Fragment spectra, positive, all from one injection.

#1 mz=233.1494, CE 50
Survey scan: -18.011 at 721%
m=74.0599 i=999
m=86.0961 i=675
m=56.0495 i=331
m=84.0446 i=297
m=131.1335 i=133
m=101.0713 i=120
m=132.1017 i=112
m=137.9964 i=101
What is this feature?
Likely formula C10H20N2O4 ([M+H]+, ion C10H21N2O4+). Likely class: Carboxylic acids and derivatives. Observed at 749 s.
Assigned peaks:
- 56.0495 C3H6N+
- 74.0599 C3H8NO+
- 84.0446 C4H6NO+
- 86.0961 C5H12N+
- 101.0713 C4H9N2O+
- 132.1017 C6H14NO2+
Ranked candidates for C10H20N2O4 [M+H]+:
- Threonylleucine, CC(C)CC(NC(=O)C(N)C(C)O)C(=O)O, p=30%
- Thr-Ile, CCC(C)C(NC(=O)C(N)C(C)O)C(=O)O, p=10%
- other, p=60%

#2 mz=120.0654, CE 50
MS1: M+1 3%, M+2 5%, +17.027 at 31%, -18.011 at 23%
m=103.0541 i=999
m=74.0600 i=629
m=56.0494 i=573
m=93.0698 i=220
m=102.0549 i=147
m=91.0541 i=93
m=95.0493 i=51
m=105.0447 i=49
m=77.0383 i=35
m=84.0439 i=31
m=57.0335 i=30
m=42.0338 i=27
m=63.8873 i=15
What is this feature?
The ion is C4H10NO3+. Likely class: Carboxylic acids and derivatives. Observed at 750 s.
Assigned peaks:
- 56.0494 C3H6N+
- 74.0600 C3H8NO+
- 102.0549 C4H8NO2+

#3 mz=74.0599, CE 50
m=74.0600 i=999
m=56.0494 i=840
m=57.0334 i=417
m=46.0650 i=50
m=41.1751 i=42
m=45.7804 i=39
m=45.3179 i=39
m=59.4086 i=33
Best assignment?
The ion is C3H8NO+. May be an in-source fragment. Observed at 750 s.
Assigned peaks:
- 46.0650 C2H8N+
- 56.0494 C3H6N+
- 57.0334 C3H5O+
- 74.0600 C3H8NO+ precursor

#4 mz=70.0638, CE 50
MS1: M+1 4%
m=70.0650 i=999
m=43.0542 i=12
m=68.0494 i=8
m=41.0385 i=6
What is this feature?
Tentative composition C4H8N+. Observed at 750 s.
Assigned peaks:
- 41.0385 C3H5+
- 43.0542 C3H7+
- 70.0650 C4H8N+ precursor

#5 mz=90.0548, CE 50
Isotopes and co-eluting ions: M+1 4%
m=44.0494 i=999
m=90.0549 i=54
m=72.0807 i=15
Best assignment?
Tentatively Alanine, CC(N)C(=O)O (C3H7NO2, [M+H]+). Likely class: Carboxylic acids and derivatives. Observed at 751 s.
Assigned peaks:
- 44.0494 C2H6N+
- 90.0549 C3H8NO2+ precursor
Ranked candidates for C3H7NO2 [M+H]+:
- Alanine, CC(N)C(=O)O, p=51%
- Sarcosine, CNCC(=O)O, p=13%
- other, p=36%

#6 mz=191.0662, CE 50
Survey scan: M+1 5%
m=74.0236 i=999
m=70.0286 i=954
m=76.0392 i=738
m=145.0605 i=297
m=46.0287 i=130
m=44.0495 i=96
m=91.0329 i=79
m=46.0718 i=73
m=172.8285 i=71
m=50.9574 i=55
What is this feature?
Tentatively H-ASP(GLY-OH)-OH, NC(CC(=O)NCC(=O)O)C(=O)O (C6H10N2O5, [M+H]+). Likely class: Carboxylic acids and derivatives. Observed at 751 s.
Assigned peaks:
- 44.0495 C2H6N+
- 46.0287 CH4NO+
- 70.0286 C3H4NO+
- 74.0236 C2H4NO2+
- 76.0392 C2H6NO2+
- 145.0605 C5H9N2O3+
Ranked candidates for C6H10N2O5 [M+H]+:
- H-ASP(GLY-OH)-OH, NC(CC(=O)NCC(=O)O)C(=O)O, p=58%
- NC(CC(=O)O)C(=O)NCC(=O)O, p=8%
- other, p=34%

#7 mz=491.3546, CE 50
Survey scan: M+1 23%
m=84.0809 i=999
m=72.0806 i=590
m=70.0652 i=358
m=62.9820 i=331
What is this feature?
Likely formula C11H23N3O3 ([2M+H]+, ion C22H47N6O6+). Likely class: Carboxylic acids and derivatives. Another ion of the same compound would help confirm this. Observed at 751 s.
Assigned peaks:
- 70.0652 C4H8N+
- 72.0806 C4H10N+
- 84.0809 C5H10N+

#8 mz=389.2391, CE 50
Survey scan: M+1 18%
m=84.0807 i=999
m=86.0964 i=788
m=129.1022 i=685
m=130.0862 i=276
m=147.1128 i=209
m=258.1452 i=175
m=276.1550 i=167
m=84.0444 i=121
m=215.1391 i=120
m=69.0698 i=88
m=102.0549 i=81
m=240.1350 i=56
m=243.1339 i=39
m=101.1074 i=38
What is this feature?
[M+H]+ of C17H32N4O6; a weak lead is Lys-Ile-Glu, CCC(C)C(NC(=O)C(N)CCCCN)C(=O)NC(CCC(=O)O)C(=O)O or something close to it. Likely class: Polypeptides. Observed at 752 s.
Assigned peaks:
- 69.0698 C5H9+
- 84.0444 C4H6NO+
- 84.0807 C5H10N+
- 86.0964 C5H12N+
- 102.0549 C4H8NO2+
- 129.1022 C6H13N2O+
- 130.0862 C6H12NO2+
- 147.1128 C6H15N2O2+
- 215.1391 C10H19N2O3+
- 240.1350 C11H18N3O3+
- 258.1452 C11H20N3O4+
- 276.1550 C11H22N3O5+
Ranked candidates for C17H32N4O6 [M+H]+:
- Lys-Ile-Glu, CCC(C)C(NC(=O)C(N)CCCCN)C(=O)NC(CCC(=O)O)C(=O)O, p=30%
- Lys-Leu-Glu, CC(C)CC(NC(=O)C(N)CCCCN)C(=O)NC(CCC(=O)O)C(=O)O, p=11%
- other, p=59%

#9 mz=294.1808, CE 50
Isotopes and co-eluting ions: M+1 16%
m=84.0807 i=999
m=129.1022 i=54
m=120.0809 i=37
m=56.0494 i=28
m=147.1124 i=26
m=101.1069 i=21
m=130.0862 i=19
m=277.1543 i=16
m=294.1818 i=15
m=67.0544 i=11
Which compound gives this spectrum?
[M+H]+ of C15H23N3O3; a weak lead is Lysylphenylalanine, NCCCCC(N)C(=O)NC(Cc1ccccc1)C(=O)O or something close to it. Likely class: Carboxylic acids and derivatives. Observed at 752 s.
Assigned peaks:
- 84.0807 C5H10N+
- 129.1022 C6H13N2O+
- 294.1818 C15H24N3O3+ precursor
Ranked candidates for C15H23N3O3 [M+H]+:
- Lysylphenylalanine, NCCCCC(N)C(=O)NC(Cc1ccccc1)C(=O)O, p=35%
- phenylalanyllysine, NCCCCC(NC(=O)C(N)Cc1ccccc1)C(=O)O, p=6%
- other, p=59%

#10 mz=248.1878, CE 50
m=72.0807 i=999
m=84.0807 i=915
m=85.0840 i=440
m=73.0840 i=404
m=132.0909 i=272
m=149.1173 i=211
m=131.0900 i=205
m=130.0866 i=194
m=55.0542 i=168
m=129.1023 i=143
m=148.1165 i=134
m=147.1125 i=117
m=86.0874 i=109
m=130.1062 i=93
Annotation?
Likely formula C11H23N3O3 ([M+H]+, ion C11H24N3O3+). Likely class: Carboxylic acids and derivatives. The selected precursor is its M+2 isotope peak. The spectrum may be mixed. Observed at 752 s.

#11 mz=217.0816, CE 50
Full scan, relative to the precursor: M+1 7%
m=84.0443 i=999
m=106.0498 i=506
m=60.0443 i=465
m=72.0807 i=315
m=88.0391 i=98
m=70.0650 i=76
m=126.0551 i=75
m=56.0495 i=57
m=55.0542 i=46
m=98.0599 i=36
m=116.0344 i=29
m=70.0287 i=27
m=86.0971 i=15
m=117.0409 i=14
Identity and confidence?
[M+H]+ of C8H12N2O5; a weak lead is O=C1CCC(C(=O)NC(CO)C(=O)O)N1 or something close to it. Likely class: Carboxylic acids and derivatives. Observed at 752 s.
Assigned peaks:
- 55.0542 C4H7+
- 56.0495 C3H6N+
- 60.0443 C2H6NO+
- 70.0650 C4H8N+
- 72.0807 C4H10N+
- 84.0443 C4H6NO+
- 88.0391 C3H6NO2+
- 106.0498 C3H8NO3+
- 126.0551 C6H8NO2+
Ranked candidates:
- O=C1CCC(C(=O)NC(CO)C(=O)O)N1 as [M+H]+, p=46%
- H-glu-ser-oh, NC(CCC(=O)O)C(=O)NC(CO)C(=O)O as [M+H-H2O]+, p=9%
- other, p=45%

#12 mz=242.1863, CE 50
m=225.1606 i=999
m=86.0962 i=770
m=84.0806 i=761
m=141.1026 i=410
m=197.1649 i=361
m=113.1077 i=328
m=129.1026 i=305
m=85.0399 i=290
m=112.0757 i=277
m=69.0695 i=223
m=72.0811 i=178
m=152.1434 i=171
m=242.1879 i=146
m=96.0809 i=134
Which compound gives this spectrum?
Likely formula C12H23N3O2 ([M+H]+, ion C12H24N3O2+). Observed at 752 s.
Assigned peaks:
- 69.0695 C5H9+
- 72.0811 C4H10N+
- 84.0806 C5H10N+
- 85.0399 C3H5N2O+
- 86.0962 C5H12N+
- 96.0809 C6H10N+
- 112.0757 C6H10NO+
- 113.1077 C6H13N2+
- 129.1026 C6H13N2O+
- 141.1026 C7H13N2O+
- 152.1434 C10H18N+
- 197.1649 C11H21N2O+
- 225.1606 C12H21N2O2+
- 242.1879 C12H24N3O2+ precursor
Ranked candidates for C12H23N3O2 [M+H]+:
- 3-(4-aminobutyl)-6-(2-methylpropyl)piperazine-2,5-dione, CC(C)CC1NC(=O)C(CCCCN)NC1=O, p=23%
- 3-(4-aminobutyl)-6-[(2S)-butan-2-yl]piperazine-2,5-dione, CCC(C)C1NC(=O)C(CCCCN)NC1=O (in silico), p=4%
- other, p=73%

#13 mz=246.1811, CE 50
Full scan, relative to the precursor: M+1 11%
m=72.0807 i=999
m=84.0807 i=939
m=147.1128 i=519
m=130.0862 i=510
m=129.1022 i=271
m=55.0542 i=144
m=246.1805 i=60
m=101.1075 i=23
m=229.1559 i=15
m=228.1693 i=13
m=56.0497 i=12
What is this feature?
[M+H]+ of C11H23N3O3; a weak lead is Valyllysine, CC(C)C(N)C(=O)NC(CCCCN)C(=O)O or something close to it. Likely class: Carboxylic acids and derivatives. Observed at 752 s.
Assigned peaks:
- 55.0542 C4H7+
- 72.0807 C4H10N+
- 84.0807 C5H10N+
- 129.1022 C6H13N2O+
- 130.0862 C6H12NO2+
- 147.1128 C6H15N2O2+
- 246.1805 C11H24N3O3+ precursor
Ranked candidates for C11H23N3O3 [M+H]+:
- Valyllysine, CC(C)C(N)C(=O)NC(CCCCN)C(=O)O, p=62%
- other, p=38%

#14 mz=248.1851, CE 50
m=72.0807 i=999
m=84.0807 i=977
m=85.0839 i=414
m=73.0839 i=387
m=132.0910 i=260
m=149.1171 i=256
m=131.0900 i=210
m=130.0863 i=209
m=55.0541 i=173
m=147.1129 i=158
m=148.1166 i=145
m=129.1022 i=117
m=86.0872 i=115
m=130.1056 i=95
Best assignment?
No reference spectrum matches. No confident formula. By mass alone: 149.1171 C7H17O3+, 130.0863 C6H12NO2+, 84.0807 C5H10N+, 72.0807 C4H10N+, 55.0541 C4H7+. Often a marker: 84.0807 (lysine or pipecolate immonium); isomers are possible. The spectrum may be mixed. Observed at 753 s.

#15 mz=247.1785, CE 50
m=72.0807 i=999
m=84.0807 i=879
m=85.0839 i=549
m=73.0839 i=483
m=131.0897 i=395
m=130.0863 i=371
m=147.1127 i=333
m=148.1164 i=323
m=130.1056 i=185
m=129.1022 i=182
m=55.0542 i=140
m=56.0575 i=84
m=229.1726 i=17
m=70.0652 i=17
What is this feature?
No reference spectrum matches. No confident formula. By mass alone: 130.0863 C6H12NO2+, 129.1022 C6H13N2O+, 84.0807 C5H10N+, 72.0807 C4H10N+, 55.0542 C4H7+. Often a marker: 84.0807 (lysine or pipecolate immonium); isomers are possible. The spectrum may be mixed. Observed at 753 s.

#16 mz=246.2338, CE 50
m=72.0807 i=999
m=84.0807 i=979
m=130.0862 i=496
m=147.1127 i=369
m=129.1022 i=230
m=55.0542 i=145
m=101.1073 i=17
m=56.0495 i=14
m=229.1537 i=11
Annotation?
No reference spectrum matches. No confident formula. The spectrum may be mixed. Observed at 754 s.

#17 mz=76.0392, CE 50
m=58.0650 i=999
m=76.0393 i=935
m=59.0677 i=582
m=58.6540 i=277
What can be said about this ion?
Tentative composition C2H6NO2+. Some main peaks are unassigned, so the spectrum may be mixed. Observed at 755 s.

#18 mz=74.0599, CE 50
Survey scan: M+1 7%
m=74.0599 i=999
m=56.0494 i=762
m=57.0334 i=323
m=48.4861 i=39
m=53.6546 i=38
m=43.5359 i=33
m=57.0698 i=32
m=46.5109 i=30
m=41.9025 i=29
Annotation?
Likely formula C3H7NO ([M+H]+, ion C3H8NO+). Observed at 756 s.
Assigned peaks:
- 56.0494 C3H6N+
- 57.0334 C3H5O+
- 74.0599 C3H8NO+ precursor
Ranked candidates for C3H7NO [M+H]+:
- Aminoacetone, CC(=O)CN, p=46%
- other, p=54%

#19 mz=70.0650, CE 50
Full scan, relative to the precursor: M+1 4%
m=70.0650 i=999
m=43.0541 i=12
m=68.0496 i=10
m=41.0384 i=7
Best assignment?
The ion is C4H8N+. May be an in-source fragment. Observed at 756 s.
Assigned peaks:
- 41.0384 C3H5+
- 43.0541 C3H7+
- 70.0650 C4H8N+ precursor

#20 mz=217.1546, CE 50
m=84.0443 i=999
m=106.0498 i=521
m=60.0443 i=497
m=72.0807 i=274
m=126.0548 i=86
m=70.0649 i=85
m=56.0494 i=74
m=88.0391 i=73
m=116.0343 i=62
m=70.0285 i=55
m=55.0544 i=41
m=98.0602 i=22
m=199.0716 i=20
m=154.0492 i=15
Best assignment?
Likely formula C10H20N2O3 ([M+H]+, ion C10H21N2O3+). Likely class: Carboxylic acids and derivatives. The spectrum may be mixed. Observed at 757 s.
Assigned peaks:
- 55.0544 C4H7+
- 56.0494 C3H6N+
- 60.0443 C2H6NO+
- 70.0285 C3H4NO+
- 70.0649 C4H8N+
- 72.0807 C4H10N+
- 84.0443 C4H6NO+
- 88.0391 C3H6NO2+
- 106.0498 C3H8NO3+
- 116.0343 C4H6NO3+

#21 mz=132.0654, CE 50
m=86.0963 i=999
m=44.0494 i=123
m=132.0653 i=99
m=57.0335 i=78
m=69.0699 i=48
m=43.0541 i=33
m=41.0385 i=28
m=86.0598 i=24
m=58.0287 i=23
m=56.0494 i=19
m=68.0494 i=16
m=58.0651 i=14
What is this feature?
The ion is C5H10NO3+. Some main peaks are unassigned, so the spectrum may be mixed. The spectrum may be mixed. Observed at 758 s.

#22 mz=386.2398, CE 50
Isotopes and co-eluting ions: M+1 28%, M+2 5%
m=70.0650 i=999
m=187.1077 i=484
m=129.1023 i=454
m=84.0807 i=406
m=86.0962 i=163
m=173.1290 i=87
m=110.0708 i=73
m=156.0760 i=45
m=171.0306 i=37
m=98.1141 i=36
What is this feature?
Likely formula C17H31N5O5 ([M+H]+, ion C17H32N5O5+). Likely class: Polypeptides. Observed at 758 s.
Assigned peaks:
- 70.0650 C4H8N+
- 84.0807 C5H10N+
- 86.0962 C5H12N+
- 110.0708 C5H8N3+
- 129.1023 C6H13N2O+
- 156.0760 C6H10N3O2+
- 173.1290 C8H17N2O2+
- 187.1077 C8H15N2O3+
Ranked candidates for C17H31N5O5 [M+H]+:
- CC(N)C(=O)NC(CCCCN)C(=O)N1CCCC1C(=O)NC(C)C(=O)O (in silico), p=7%
- CC(NC(=O)C1CCCN1C(=O)C(C)NC(=O)C(N)CCCCN)C(=O)O (in silico), p=3%
- other, p=90%

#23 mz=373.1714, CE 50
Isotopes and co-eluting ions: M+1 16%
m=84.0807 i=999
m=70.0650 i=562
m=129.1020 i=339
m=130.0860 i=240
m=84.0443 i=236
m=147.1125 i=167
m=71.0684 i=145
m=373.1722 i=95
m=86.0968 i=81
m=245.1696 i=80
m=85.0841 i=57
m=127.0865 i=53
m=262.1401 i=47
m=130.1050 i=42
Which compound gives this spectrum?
Likely formula C15H24N4O7 ([M+H]+, ion C15H25N4O7+). Observed at 759 s.
Assigned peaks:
- 70.0650 C4H8N+
- 84.0443 C4H6NO+
- 84.0807 C5H10N+
- 86.0968 C5H12N+
- 127.0865 C6H11N2O+
- 129.1020 C6H13N2O+
- 130.0860 C6H12NO2+
- 147.1125 C6H15N2O2+
- 262.1401 C10H20N3O5+
- 373.1722 C15H25N4O7+ precursor
Ranked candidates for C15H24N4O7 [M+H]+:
- PyroGlu-Asp-Lys, NCCCCC(NC(=O)C(CC(=O)O)NC(=O)C1CCC(=O)N1)C(=O)O, p=17%
- other, p=83%

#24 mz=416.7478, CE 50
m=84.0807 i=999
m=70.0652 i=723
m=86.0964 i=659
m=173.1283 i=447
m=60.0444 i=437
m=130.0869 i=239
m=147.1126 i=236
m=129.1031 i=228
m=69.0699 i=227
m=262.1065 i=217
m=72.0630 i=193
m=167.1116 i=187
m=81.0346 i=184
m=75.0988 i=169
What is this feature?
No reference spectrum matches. No confident formula. By mass alone: 173.1283 C8H17N2O2+, 147.1126 C6H15N2O2+, 86.0964 C5H12N+, 84.0807 C5H10N+, 70.0652 C4H8N+, 69.0699 C5H9+, 60.0444 C2H6NO+. Often a marker: 86.0964 (leucine or isoleucine immonium), 84.0807 (lysine or pipecolate immonium), 70.0652 (proline immonium); isomers are possible. Observed at 759 s.

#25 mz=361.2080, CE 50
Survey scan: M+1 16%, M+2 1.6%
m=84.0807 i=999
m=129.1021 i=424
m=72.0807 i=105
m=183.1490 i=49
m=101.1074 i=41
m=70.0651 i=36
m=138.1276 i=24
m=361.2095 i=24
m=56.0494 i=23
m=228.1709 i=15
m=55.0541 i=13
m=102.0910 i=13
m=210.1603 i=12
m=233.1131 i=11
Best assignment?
[M+H]+ of C15H28N4O6; a weak lead is Lys-Val-Asp, CC(C)C(NC(=O)C(N)CCCCN)C(=O)NC(CC(=O)O)C(=O)O or something close to it. Observed at 759 s.
Assigned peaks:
- 72.0807 C4H10N+
- 84.0807 C5H10N+
- 101.1074 C5H13N2+
- 129.1021 C6H13N2O+
- 183.1490 C10H19N2O+
- 361.2095 C15H29N4O6+ precursor
Ranked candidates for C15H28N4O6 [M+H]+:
- Lys-Val-Asp, CC(C)C(NC(=O)C(N)CCCCN)C(=O)NC(CC(=O)O)C(=O)O, p=46%
- other, p=54%

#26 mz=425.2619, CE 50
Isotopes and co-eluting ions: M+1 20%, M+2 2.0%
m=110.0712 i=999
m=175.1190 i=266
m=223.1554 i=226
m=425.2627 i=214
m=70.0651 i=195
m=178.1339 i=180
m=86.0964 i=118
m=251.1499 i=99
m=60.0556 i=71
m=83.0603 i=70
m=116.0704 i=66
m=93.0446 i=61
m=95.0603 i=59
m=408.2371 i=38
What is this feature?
[M+H]+ of C18H32N8O4; a weak lead is CC(C)CC(NC(=O)C(N)Cc1cnc[nH]1)C(=O)NC(CCCN=C(N)N)C(=O)O or something close to it. Likely class: Polypeptides. Observed at 759 s.
Assigned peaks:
- 70.0651 C4H8N+
- 83.0603 C4H7N2+
- 86.0964 C5H12N+
- 93.0446 C5H5N2+
- 95.0603 C5H7N2+
- 110.0712 C5H8N3+
- 116.0704 C5H10NO2+
- 175.1190 C6H15N4O2+
- 178.1339 C10H16N3+
- 223.1554 C11H19N4O+
- 251.1499 C12H19N4O2+
- 425.2627 C18H33N8O4+ precursor
Ranked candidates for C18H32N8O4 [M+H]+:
- CC(C)CC(NC(=O)C(N)Cc1cnc[nH]1)C(=O)NC(CCCN=C(N)N)C(=O)O, p=17%
- histidylisoleucylarginine, CCC(C)C(NC(=O)C(N)Cc1cnc[nH]1)C(=O)NC(CCCN=C(N)N)C(=O)O, p=11%
- other, p=72%

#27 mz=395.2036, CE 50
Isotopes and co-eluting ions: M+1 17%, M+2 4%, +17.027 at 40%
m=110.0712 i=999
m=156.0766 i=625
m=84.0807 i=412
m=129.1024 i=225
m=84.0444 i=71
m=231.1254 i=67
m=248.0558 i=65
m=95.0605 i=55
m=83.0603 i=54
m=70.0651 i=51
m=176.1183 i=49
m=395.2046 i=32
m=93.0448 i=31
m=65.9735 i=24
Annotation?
Likely formula C17H28N6O6 ([M+H-H2O]+, ion C17H27N6O5+). Observed at 759 s.
Assigned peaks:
- 70.0651 C4H8N+
- 83.0603 C4H7N2+
- 84.0444 C4H6NO+
- 84.0807 C5H10N+
- 95.0605 C5H7N2+
- 110.0712 C5H8N3+
- 129.1024 C6H13N2O+
- 156.0766 C6H10N3O2+
- 176.1183 C10H14N3+
- 248.0558 C12H10NO5+
- 395.2046 C17H27N6O5+ precursor
Ranked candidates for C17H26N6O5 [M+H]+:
- NCCCCC(NC(=O)C1CCC(=O)N1)C(=O)NC(Cc1cnc[nH]1)C(=O)O (in silico), p=9%
- PyroGlu-His-Lys, NCCCCC(NC(=O)C(Cc1cnc[nH]1)NC(=O)C1CCC(=O)N1)C(=O)O, p=3%
- other, p=88%

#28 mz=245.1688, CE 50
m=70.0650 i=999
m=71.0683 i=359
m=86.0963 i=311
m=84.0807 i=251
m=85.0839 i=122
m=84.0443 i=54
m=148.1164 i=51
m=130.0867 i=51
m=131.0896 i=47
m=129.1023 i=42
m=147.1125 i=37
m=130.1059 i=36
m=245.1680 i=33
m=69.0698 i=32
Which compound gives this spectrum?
Likely formula C11H21N3O3 ([M+H]+, ion C11H22N3O3+). Likely class: Carboxylic acids and derivatives. The selected precursor is its M+1 isotope peak. The spectrum may be mixed. Observed at 760 s.

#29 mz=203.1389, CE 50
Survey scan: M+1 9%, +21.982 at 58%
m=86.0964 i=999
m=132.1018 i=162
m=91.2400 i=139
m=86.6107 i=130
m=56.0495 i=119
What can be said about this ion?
The ion is C9H19N2O3+. Likely class: Carboxylic acids and derivatives. Observed at 760 s.
Assigned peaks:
- 56.0495 C3H6N+
- 86.0964 C5H12N+
- 132.1018 C6H14NO2+
Ranked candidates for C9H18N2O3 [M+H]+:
- Ala-Leu, CC(C)CC(NC(=O)C(C)N)C(=O)O, p=42%
- Ala-Ile, CCC(C)C(NC(=O)C(C)N)C(=O)O, p=4%
- Leu-ala, CC(C)CC(N)C(=O)NC(C)C(=O)O, p=3%
- other, p=51%

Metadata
Organism or sample type: Escherichia coli
Acquired on: Thermo Orbitrap Exploris 240
Dose: 4x MIC
Material: culture supernatant
Time: 2 h
Strain: clinical isolate
Study: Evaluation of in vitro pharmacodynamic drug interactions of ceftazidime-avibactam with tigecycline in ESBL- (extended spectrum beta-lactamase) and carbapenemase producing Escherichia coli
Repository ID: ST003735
